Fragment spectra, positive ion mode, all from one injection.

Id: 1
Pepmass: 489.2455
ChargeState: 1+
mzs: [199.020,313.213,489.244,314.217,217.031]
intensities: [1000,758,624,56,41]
annotation: ["C6H8NaO6+","C19H30NaO2+","C25H38NaO8+ (precursor)",null,"C6H10NaO7+"]
Annotation: Likely Androsterone glucuronide, CC12CCC3C(CCC4CC(OC5OC(C(=O)O)C(O)C(O)C5O)CCC43C)C1CCC2=O or a close isomer (C25H38O8, [M+Na]+). Class: Steroids and steroid derivatives. Confidence 0.90.
Ranked candidates for C25H38O8 [M+Na]+: Androsterone glucuronide, CC12CCC3C(CCC4CC(OC5OC(C(=O)O)C(O)C(O)C5O)CCC43C)C1CCC2=O: 90% | 5alpha-dihydrotestosterone 17-O-(beta-glucuronate), CC12CCC(=O)CC1CCC1C2CCC2(C)C(OC3OC(C(=O)O)C(O)C(O)C3O)CCC12: 5% | not listed: 5%

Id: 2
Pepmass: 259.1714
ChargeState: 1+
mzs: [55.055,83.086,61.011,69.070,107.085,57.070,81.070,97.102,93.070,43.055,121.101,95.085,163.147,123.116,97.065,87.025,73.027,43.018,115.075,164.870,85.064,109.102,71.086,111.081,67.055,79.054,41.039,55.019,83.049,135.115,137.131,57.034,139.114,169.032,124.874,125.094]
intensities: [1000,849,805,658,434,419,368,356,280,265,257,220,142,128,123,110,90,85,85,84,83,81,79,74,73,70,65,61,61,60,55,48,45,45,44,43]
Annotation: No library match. Candidate ion formulas, none certain: C14H27O2S+, score 0.43. Small ions: 121.101 C9H13+, 111.081 C7H11O+, 109.102 C8H13+, 97.102 C7H13+, 95.085 C7H11+, 93.070 C7H9+, 83.086 C6H11+, 81.070 C6H9+, 73.027 C3H5O2+, 71.086 C5H11+, 69.070 C5H9+, 67.055 C5H7+, 57.070 C4H9+, 55.055 C4H7+, 55.019 C3H3O+, 43.055 C3H7+, 43.018 C2H3O+, 41.039 C3H5+.

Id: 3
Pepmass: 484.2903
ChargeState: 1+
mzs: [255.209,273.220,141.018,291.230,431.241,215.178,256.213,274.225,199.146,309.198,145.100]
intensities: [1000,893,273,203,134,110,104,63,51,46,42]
annotation: ["C19H27+","C19H29O+","C6H5O4+","C19H31O2+","C25H35O6+ loss of 2 H2O + NH3","C16H23+",null,null,"C15H19+",null,"C11H13+"]
Annotation: Likely Androsterone glucuronide, CC12CCC3C(CCC4CC(OC5OC(C(=O)O)C(O)C(O)C5O)CCC43C)C1CCC2=O or a close isomer (C25H38O8, [M+NH4]+). Class: Steroids and steroid derivatives. Confidence 0.74.
Ranked candidates for C25H38O8 [M+NH4]+: Androsterone glucuronide, CC12CCC3C(CCC4CC(OC5OC(C(=O)O)C(O)C(O)C5O)CCC43C)C1CCC2=O: 74% | 5alpha-dihydrotestosterone 17-O-(beta-glucuronate), CC12CCC(=O)CC1CCC1C2CCC2(C)C(OC3OC(C(=O)O)C(O)C(O)C3O)CCC12: 5% | not listed: 21%

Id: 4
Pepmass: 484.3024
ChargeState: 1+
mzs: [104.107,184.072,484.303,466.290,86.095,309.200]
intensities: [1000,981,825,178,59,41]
annotation: ["C5H14NO+","C5H15NO4P+","C22H47NO8P+ (precursor)","C22H45NO7P+ loss of H2O","C5H12N+",null]
Annotation: Tentatively the lipid LPC 14:0;O (C22H46NO8P, [M+H]+). Confidence 0.94.

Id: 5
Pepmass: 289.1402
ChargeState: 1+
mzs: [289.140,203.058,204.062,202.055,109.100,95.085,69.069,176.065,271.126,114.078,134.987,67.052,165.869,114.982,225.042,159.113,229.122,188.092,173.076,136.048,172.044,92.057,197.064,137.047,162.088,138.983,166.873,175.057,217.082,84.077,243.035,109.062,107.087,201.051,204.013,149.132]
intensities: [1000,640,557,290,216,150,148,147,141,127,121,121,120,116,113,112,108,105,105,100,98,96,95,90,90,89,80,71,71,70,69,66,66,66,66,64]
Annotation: Tentative composition C15H22NaO4+. This spectrum alone may not be enough to confirm it. Some main peaks are unassigned, so the spectrum may be mixed.

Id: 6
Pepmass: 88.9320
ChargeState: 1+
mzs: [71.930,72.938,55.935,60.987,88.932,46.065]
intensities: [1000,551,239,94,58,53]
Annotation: Reads as inorganic or metal-containing ion. Confidence 0.80.

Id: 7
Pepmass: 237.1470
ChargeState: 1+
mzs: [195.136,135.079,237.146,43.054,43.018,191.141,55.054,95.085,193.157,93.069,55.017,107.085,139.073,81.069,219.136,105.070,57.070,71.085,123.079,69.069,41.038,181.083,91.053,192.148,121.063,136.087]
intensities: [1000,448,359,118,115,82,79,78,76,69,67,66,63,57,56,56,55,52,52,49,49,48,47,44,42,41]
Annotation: The ion is C14H21O3+.

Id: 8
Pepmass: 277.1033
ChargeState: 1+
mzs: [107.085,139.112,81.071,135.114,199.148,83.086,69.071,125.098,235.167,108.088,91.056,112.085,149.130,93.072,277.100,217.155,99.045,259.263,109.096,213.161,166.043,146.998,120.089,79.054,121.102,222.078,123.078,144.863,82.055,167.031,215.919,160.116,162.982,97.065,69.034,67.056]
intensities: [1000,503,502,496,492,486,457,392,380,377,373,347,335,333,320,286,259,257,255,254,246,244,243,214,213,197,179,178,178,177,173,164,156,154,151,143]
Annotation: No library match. No formula scored well. Small ions: 121.102 C9H13+, 107.085 C8H11+, 99.045 C5H7O2+, 83.086 C6H11+, 79.054 C6H7+, 69.071 C5H9+.

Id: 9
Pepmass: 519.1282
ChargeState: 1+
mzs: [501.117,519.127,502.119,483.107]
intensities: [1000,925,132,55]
annotation: ["C28H21O9+ loss of H2O","C28H23O10+ (precursor)",null,"C28H19O8+ loss of 2 H2O"]
Annotation: Ion C28H23O10+, likely [M+H]+ of C28H22O10; structure open. Confidence 0.87.
Ranked candidates for C28H22O10 [M+H]+: Aschernaphthopyrone a, CC1Cc2cc3c(-c4c(O)cc(O)c5c(O)c6c(cc45)CC(C)OC6=O)c(O)cc(O)c3c(O)c2C(=O)O1: 16% | Aschernaphthopyrone b, CC1Cc2cc3cc(O)c(-c4c(O)cc5cc6c(c(O)c5c4O)C(=O)OC(C)C6)c(O)c3c(O)c2C(=O)O1: 13% | not listed: 71%

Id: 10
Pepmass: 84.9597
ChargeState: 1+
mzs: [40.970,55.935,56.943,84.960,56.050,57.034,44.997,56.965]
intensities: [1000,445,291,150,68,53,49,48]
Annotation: Reads as inorganic or metal-containing ion. Confidence 0.80.

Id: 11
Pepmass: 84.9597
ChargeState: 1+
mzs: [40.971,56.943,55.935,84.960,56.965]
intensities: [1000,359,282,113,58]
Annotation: Reads as inorganic or metal-containing ion. Confidence 0.80.

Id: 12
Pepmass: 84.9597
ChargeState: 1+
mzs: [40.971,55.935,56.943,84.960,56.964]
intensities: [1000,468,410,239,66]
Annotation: Reads as inorganic or metal-containing ion. Confidence 0.80.

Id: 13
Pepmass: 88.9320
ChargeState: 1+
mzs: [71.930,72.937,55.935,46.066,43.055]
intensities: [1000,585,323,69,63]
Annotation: Reads as inorganic or metal-containing ion. Confidence 0.80.

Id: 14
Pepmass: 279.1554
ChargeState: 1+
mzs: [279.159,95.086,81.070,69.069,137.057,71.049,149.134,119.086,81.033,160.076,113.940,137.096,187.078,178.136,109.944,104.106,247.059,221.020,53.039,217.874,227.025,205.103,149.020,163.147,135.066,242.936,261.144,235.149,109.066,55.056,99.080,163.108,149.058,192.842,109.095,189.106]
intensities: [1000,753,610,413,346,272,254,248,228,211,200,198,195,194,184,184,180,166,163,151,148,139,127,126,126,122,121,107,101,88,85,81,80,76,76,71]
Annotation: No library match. Candidate ion formulas, none certain: C11H23N2O6+, score 0.49. Mass differences fit H2O to 261.144. Small ions: 104.106 C5H14NO+, 95.086 C7H11+, 81.070 C6H9+, 69.069 C5H9+, 53.039 C4H5+. Often a marker: 104.106 (choline); isomers are possible.

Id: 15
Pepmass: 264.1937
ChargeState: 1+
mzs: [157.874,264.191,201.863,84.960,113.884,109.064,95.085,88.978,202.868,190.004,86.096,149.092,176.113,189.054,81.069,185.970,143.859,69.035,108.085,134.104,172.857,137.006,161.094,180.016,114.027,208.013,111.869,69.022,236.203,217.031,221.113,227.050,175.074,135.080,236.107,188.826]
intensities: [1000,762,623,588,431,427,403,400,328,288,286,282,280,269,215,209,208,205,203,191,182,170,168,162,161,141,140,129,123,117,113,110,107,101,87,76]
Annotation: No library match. No formula scored well. Small ions: 86.096 C5H12N+, 69.035 C4H5O+. Often a marker: 86.096 (leucine or isoleucine immonium); isomers are possible.

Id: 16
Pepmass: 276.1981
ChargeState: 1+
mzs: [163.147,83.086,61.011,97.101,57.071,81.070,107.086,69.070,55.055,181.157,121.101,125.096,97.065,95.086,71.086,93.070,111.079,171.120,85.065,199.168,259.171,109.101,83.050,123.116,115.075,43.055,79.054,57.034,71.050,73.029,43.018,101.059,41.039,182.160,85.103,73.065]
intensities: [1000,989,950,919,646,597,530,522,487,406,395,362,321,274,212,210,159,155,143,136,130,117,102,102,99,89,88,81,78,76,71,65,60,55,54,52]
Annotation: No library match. Candidate ion formulas, none certain: C14H30NO2S+, score 0.65. The first would be C14H29NO2S as [M+H]+. Under C14H30NO2S+: peaks explained: 259.171 C14H27O2S+, 199.168 C12H23O2+, 181.157 C12H21O+, 171.120 C10H19S+, 163.147 C12H19+, 125.096 C8H13O+, 123.116 C9H15+, 121.101 C9H13+, 115.075 C6H11O2+, 109.101 C8H13+, 107.086 C8H11+, 101.059 C5H9O2+, 97.101 C7H13+, 97.065 C6H9O+, 95.086 C7H11+, 93.070 C7H9+, 85.065 C5H9O+, 83.086 C6H11+, 83.050 C5H7O+, 81.070 C6H9+, 79.054 C6H7+, 73.065 C4H9O+, 73.029 C3H5O2+, 71.086 C5H11+, 71.050 C4H7O+, 69.070 C5H9+, 61.011 C2H5S+, 57.071 C4H9+, 57.034 C3H5O+, 55.055 C4H7+, 43.055 C3H7+, 43.018 C2H3O+, 41.039 C3H5+. Mass differences fit NH3 to 259.171.

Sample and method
Organism: Homo sapiens
Mass spectrometer: 6545 Q-TOF LC/MS
Study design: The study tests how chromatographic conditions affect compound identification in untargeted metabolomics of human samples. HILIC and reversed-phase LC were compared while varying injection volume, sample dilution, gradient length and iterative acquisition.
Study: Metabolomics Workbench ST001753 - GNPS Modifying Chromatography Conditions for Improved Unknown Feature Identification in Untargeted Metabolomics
Keywords: GNPS
Accession: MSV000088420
